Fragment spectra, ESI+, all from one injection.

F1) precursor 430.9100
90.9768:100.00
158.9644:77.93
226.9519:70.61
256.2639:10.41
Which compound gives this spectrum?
Likely inorganic or metal-containing ion. tR 730 s.

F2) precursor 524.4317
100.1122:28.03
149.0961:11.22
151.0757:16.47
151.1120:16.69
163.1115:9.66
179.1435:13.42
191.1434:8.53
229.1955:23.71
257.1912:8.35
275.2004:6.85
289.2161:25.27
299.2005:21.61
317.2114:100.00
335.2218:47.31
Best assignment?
Ion formula C31H58NO5+; adduct and structure open. Another ion of the same compound would help confirm this. Some main peaks are unassigned, so the spectrum may be mixed. tR 713 s.

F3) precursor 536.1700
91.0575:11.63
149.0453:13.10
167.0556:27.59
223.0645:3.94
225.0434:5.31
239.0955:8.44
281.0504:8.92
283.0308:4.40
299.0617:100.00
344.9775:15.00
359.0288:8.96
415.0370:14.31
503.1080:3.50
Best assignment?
Likely siloxane background ion. tR 730 s.

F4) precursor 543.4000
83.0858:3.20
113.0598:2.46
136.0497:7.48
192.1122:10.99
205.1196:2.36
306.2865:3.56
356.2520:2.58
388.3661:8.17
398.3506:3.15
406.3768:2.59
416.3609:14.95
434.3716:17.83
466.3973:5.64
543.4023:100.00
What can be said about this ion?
C32H56NaO5+; most likely C32H56O5 as [M+Na]+. No structure assigned. Another ion of the same compound would help confirm this. tR 710 s.

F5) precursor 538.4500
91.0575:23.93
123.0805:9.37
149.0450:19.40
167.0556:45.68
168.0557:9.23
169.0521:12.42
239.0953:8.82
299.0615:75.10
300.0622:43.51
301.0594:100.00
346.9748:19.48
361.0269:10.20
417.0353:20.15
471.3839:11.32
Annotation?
Ion formula probably C32H60NO5+. This scan alone may not settle the call. Some main peaks are unassigned, so the spectrum may be mixed. tR 723 s.

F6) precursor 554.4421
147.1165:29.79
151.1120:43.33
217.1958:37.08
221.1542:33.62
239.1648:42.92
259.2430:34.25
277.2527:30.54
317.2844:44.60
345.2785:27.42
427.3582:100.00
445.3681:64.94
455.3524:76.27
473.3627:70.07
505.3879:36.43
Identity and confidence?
Peaks explained: 455.3524 C30H47O3+, 427.3582 C29H47O2+. Ion formula probably C32H60NO6+. tR 713 s.
Chance of each structure for C32H56O6 [M+NH4]+: CC(=O)OC(CCC(O)C(C)(O)CCC=C(C)CCC=C(C)C)C1(C)CCC(C(C)(O)CCC=C(C)C)O1 0.10 | ekeberin D5, CC(=O)OCC(C)(O)C(O)CCC(C)=CCCC(C)=CCCC=C(C)CCC=C(C)CCC(O)C(C)(C)O 0.04 | none of these 0.86

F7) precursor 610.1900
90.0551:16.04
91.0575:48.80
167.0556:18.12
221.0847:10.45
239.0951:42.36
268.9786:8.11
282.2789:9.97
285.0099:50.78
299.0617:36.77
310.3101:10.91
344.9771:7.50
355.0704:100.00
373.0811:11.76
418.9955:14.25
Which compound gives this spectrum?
Likely siloxane background ion. tR 734 s.

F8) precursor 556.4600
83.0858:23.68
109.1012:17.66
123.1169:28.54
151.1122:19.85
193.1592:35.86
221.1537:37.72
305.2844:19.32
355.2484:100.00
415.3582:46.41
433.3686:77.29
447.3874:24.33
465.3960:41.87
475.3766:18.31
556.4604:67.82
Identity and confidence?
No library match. No formula scored well. Mass differences fit C3H9NO2 to 465.3960. Fragments with one fitting formula: 109.1012 C8H13+, 83.0858 C6H11+. tR 701 s.

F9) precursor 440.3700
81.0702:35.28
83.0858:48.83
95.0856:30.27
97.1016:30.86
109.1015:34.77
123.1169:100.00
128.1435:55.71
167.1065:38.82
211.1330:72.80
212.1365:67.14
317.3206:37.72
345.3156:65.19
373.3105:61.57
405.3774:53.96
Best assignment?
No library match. No formula scored well. Fragments with one fitting formula: 128.1435 C8H18N+, 109.1015 C8H13+, 97.1016 C7H13+, 95.0856 C7H11+, 83.0858 C6H11+, 81.0702 C6H9+. tR 713 s.

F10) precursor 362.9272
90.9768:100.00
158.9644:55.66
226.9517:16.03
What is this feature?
Likely salt cluster ion: C5H5O10Na6+. tR 730 s.

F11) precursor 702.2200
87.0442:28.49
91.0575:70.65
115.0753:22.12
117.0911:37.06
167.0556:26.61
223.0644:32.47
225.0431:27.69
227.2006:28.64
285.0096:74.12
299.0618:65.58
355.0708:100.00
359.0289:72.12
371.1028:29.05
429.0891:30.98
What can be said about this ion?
Likely siloxane background ion. tR 722 s.

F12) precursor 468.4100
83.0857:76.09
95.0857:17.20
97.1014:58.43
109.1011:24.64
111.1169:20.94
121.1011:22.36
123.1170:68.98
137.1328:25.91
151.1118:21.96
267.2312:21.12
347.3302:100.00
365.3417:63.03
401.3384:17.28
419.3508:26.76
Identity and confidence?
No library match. No formula scored well. Fragments with one fitting formula: 137.1328 C10H17+, 111.1169 C8H15+, 109.1011 C8H13+, 97.1014 C7H13+, 95.0857 C7H11+, 83.0857 C6H11+. tR 716 s.

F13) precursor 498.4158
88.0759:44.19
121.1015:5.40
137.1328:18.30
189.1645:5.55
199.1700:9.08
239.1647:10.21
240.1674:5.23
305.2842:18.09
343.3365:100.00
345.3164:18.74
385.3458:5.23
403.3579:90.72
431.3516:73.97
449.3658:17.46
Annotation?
Assigned ions: 431.3516 C28H47O3+, 403.3579 C27H47O2+, 137.1328 C10H17+. Ion formula C29H56NO5+; adduct and structure open. tR 704 s.

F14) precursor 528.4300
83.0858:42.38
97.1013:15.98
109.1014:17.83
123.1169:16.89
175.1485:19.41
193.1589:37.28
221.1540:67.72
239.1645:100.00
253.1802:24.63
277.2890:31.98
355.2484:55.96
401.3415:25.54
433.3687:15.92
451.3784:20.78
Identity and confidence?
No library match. No formula scored well. Fragments with one fitting formula: 109.1014 C8H13+, 97.1013 C7H13+, 83.0858 C6H11+. tR 709 s.

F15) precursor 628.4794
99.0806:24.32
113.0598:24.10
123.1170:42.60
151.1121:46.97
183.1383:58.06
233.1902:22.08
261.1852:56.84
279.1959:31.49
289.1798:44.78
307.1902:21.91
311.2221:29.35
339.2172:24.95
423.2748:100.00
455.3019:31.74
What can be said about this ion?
Main product ions: 455.3019 C25H43O7+, 311.2221 C18H31O4+, 289.1798 C18H25O3+, 279.1959 C17H27O3+, 261.1852 C17H25O2+, 183.1383 C11H19O2+. C35H66NO8+; most likely C35H62O8 as [M+NH4]+. No structure assigned. tR 707 s.

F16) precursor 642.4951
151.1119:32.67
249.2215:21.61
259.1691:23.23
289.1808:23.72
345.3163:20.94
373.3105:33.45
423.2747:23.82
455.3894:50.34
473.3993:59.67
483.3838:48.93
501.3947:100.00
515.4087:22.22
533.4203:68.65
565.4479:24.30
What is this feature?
C36H68NO8+; most likely C36H64O8 as [M+NH4]+. No structure assigned. This scan alone may not settle the call. tR 706 s.

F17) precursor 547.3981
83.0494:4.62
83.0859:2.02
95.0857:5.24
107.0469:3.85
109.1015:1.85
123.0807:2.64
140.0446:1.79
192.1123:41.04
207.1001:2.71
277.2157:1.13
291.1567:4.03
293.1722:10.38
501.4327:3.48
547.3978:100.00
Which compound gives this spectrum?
Ion formula probably C31H56NaO6+. This scan alone may not settle the call. tR 733 s.

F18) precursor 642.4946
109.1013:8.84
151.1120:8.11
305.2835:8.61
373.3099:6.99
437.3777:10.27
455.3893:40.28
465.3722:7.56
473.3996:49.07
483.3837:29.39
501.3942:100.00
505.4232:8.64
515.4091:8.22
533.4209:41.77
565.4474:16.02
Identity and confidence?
Peaks explained: 565.4474 C34H61O6+, 533.4209 C33H57O5+. C36H68NO8+; most likely C36H64O8 as [M+NH4]+. No structure assigned. Some main peaks are unassigned, so the spectrum may be mixed. tR 712 s.

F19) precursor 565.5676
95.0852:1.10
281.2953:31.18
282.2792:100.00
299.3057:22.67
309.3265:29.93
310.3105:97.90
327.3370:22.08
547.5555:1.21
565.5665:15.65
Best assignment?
Fragment formulas: 327.3370 C20H43N2O+, 310.3105 C20H40NO+, 309.3265 C20H41N2+, 299.3057 C18H39N2O+, 282.2792 C18H36NO+, 281.2953 C18H37N2+. Likely N-[2-(hexadecanoylamino)ethyl]octadecanamide, CCCCCCCCCCCCCCCCCC(=O)NCCNC(=O)CCCCCCCCCCCCCCC or a close isomer (C36H72N2O2, [M+H]+). tR 729 s.
Chance of each structure for C36H72N2O2 [M+H]+: N-[2-(hexadecanoylamino)ethyl]octadecanamide, CCCCCCCCCCCCCCCCCC(=O)NCCNC(=O)CCCCCCCCCCCCCCC 0.73 | none of these 0.27

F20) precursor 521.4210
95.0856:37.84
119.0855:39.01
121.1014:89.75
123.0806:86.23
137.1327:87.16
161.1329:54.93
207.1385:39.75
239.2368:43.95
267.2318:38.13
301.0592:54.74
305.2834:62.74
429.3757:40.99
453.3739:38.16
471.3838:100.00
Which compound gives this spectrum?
Main product ions: 471.3838 C31H51O3+, 137.1327 C10H17+. C32H57O5+; most likely C32H56O5 as [M+H]+. No structure assigned. tR 723 s.

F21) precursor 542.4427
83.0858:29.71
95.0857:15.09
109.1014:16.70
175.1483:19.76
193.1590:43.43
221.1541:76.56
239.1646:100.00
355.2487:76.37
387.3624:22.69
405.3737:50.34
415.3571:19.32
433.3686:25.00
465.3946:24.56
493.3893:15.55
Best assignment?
Ion formula probably C31H60NO6+. tR 733 s.

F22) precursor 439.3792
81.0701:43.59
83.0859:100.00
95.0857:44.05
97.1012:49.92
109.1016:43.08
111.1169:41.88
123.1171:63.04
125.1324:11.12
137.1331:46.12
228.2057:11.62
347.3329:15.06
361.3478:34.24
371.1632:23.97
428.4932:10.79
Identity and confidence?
Ion formula probably C27H51O4+. tR 732 s.

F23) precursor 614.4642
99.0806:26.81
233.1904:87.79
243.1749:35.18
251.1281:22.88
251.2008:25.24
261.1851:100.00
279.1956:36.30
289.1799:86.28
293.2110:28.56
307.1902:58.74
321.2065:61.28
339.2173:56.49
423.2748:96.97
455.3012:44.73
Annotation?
C34H64NO8+; most likely C34H60O8 as [M+NH4]+. No structure assigned. This scan alone may not settle the call. tR 704 s.

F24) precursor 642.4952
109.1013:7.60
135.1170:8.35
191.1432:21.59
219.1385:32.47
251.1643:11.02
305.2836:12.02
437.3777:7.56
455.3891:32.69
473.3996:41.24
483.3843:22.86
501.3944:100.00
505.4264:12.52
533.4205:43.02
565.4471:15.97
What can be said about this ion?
Main product ions: 565.4471 C34H61O6+, 533.4205 C33H57O5+, 505.4264 C32H57O4+, 305.2836 C21H37O+, 219.1385 C14H19O2+, 191.1432 C13H19O+. C36H68NO8+; most likely C36H64O8 as [M+NH4]+. No structure assigned. Some main peaks are unassigned, so the spectrum may be mixed. tR 719 s.

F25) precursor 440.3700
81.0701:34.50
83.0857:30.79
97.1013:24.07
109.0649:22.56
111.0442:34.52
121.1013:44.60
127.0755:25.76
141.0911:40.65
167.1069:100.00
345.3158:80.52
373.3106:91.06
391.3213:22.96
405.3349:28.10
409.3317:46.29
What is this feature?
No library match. No formula scored well. Fragments with one fitting formula: 141.0911 C8H13O2+, 127.0755 C7H11O2+, 111.0442 C6H7O2+, 109.0649 C7H9O+, 97.1013 C7H13+, 83.0857 C6H11+, 81.0701 C6H9+. tR 707 s.

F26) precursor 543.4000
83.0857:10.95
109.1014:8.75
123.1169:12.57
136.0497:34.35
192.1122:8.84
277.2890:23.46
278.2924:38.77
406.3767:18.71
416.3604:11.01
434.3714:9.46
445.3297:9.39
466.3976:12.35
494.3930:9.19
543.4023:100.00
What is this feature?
C32H56NaO5+; most likely C32H56O5 as [M+Na]+. No structure assigned. Another ion of the same compound would help confirm this. tR 723 s.

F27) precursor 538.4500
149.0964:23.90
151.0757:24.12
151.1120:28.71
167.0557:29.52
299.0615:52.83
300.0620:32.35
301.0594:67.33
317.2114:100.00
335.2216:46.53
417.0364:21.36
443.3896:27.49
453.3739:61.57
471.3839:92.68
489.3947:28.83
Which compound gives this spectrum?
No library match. No formula scored well. Fragments with one fitting formula: 149.0964 C10H13O+. tR 729 s.

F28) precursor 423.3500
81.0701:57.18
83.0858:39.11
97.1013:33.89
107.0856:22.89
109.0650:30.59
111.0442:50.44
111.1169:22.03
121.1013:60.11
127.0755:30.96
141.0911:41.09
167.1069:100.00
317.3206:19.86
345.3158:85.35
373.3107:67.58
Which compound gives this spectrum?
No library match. No formula scored well. Fragments with one fitting formula: 141.0911 C8H13O2+, 127.0755 C7H11O2+, 111.0442 C6H7O2+, 109.0650 C7H9O+, 107.0856 C8H11+, 97.1013 C7H13+, 83.0858 C6H11+, 81.0701 C6H9+. tR 707 s.

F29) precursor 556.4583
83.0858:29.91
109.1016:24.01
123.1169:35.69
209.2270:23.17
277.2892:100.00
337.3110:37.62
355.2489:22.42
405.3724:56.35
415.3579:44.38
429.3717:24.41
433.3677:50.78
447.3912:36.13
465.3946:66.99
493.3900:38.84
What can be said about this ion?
Ion formula probably C32H62NO6+. Another ion of the same compound would help confirm this. tR 720 s.

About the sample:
Source given for the study: environmental samples
Instrument: Q Exactive
Study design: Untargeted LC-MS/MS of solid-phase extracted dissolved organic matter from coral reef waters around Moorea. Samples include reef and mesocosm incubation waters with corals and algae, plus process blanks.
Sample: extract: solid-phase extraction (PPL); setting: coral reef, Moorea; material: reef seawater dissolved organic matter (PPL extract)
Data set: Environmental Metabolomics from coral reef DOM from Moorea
